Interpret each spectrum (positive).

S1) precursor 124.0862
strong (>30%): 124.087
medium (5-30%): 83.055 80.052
The ion is C6H10N3+. This scan alone may not settle the call. Retention 586 s.

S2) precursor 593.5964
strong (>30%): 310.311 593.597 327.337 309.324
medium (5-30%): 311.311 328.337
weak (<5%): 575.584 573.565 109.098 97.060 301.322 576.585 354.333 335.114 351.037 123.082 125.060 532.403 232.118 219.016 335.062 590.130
Tentative composition C38H77N2O2+. The call may need more than this one scan. Retention 586 s.
Structure candidates for C38H76N2O2 [M+H]+, most likely first: CCCCCCCCCCCCCCCCCC(=O)NCCNC(=O)CCCCCCCCCCCCCCCCC: 36% | not listed: 64%
Peaks: 310.311 C20H40NO+ | 327.337 C20H43N2O+ | 593.597 C38H77N2O2+ (precursor)

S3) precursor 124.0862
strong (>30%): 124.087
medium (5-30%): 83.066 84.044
The ion is C6H10N3+. This scan alone may not settle the call. Retention 586 s.

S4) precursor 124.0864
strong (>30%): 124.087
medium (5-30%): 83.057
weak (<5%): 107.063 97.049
Tentative composition C6H10N3+. Retention 589 s.

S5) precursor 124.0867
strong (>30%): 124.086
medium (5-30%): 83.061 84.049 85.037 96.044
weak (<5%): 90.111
The ion is C6H10N3+. Retention 590 s.

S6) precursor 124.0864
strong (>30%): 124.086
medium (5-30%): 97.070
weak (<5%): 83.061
The ion is C6H10N3+. This scan alone may not settle the call. Retention 590 s.

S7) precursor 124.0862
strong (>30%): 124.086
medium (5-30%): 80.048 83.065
Ion C6H10N3+, likely [M+H]+ of C6H9N3; structure open. This scan alone may not settle the call. Retention 593 s.
Structure candidates for C6H9N3 [M+H]+, most likely first: 2,5-dimethylpyrimidin-4-amine, Cc1ncc(C)c(N)n1: 35% | 3,3'-Iminobispropanenitrile, N#CCCNCCC#N: 13% | not listed: 52%
Peaks: 80.048 C5H6N+ (CH4N2 lost) | 124.086 C6H10N3+ (precursor)

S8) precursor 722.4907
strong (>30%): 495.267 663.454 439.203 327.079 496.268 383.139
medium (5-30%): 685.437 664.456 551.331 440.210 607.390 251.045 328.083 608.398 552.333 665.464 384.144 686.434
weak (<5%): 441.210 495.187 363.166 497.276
Tentative composition C44H69NO5P+. Retention 595 s.
Peaks: 383.139 C22H24O4P+ | 439.203 C26H32O4P+ | 440.210 C26H33O4P+• | 495.267 C30H40O4P+ | 607.390 C38H56O4P+ | 608.398 C38H57O4P+• | 663.454 C42H64O4P+ (C2H5NO lost)

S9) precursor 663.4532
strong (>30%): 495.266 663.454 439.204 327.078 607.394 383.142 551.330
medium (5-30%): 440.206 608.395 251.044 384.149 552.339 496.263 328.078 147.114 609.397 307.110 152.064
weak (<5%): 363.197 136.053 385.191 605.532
Likely Tris(2,4-di-tert-butylphenyl)phosphate, CC(C)(C)c1ccc(OP(=O)(Oc2ccc(C(C)(C)C)cc2C(C)(C)C)Oc2ccc(C(C)(C)C)cc2C(C)(C)C)c(C(C)(C)C)c1 (C42H63O4P, [M+H]+). Class: Organic phosphoric acids and derivatives. Retention 595 s.
Structure candidates for C42H63O4P [M+H]+, most likely first: Tris(2,4-di-tert-butylphenyl)phosphate, CC(C)(C)c1ccc(OP(=O)(Oc2ccc(C(C)(C)C)cc2C(C)(C)C)Oc2ccc(C(C)(C)C)cc2C(C)(C)C)c(C(C)(C)C)c1: 80% | not listed: 20%
Peaks: 307.110 C16H20O4P+ | 327.078 C18H16O4P+ | 383.142 C22H24O4P+ | 384.149 C22H25O4P+• | 385.191 C23H30O3P+ | 439.204 C26H32O4P+ | 495.266 C30H40O4P+ | 551.330 C34H48O4P+ | 663.454 C42H64O4P+ (precursor)

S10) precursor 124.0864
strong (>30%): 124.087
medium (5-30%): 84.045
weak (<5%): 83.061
The ion is C6H10N3+. This scan alone may not settle the call. Retention 595 s.

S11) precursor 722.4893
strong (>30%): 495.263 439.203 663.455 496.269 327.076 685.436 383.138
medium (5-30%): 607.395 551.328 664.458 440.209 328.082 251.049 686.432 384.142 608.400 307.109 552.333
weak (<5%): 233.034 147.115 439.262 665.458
Tentative composition C44H69NO5P+. Retention 595 s.

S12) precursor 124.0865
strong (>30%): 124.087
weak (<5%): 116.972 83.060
The ion is C6H10N3+. This scan alone may not settle the call. Retention 596 s.

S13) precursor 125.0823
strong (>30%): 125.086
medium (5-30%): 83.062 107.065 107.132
The ion is C5H9N4+. This scan alone may not settle the call. Retention 600 s.

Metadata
Species: Homo sapiens
Acquired on: maXis
This injection: clinical group: healthy; material: feces; method: reverse phase C18, ESI positive, maXis II; extract: methanol-water (1:1)
Data set: twin study
